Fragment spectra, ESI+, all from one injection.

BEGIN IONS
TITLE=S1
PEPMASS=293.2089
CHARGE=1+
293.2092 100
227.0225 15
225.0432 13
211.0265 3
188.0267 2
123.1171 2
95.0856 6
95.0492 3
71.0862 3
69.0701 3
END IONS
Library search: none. No confident formula. Low-mass fragments fit 95.0856 C7H11+, 71.0862 C5H11+, 69.0701 C5H9+. Eluted at 6.5 min.

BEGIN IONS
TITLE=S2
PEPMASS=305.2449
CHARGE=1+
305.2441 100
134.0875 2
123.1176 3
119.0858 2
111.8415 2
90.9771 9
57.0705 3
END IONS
The ion is C18H34NaO2+. Another ion of the same compound would help confirm this. Eluted at 6.5 min.

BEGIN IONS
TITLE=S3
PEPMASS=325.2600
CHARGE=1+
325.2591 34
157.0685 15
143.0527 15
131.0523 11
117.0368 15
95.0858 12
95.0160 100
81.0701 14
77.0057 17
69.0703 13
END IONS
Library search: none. No confident formula. Low-mass fragments fit 95.0858 C7H11+, 81.0701 C6H9+, 69.0703 C5H9+. Eluted at 6.5 min.

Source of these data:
Organism: Rattus
Instrument: Q Exactive
Preparation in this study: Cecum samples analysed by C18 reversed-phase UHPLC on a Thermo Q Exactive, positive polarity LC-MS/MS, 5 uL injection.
Sample metadata: method: C18 reversed-phase UHPLC, Q Exactive, positive mode; material: standard mix; run type: standard
Title: SEED - Rat Cecum
Accession: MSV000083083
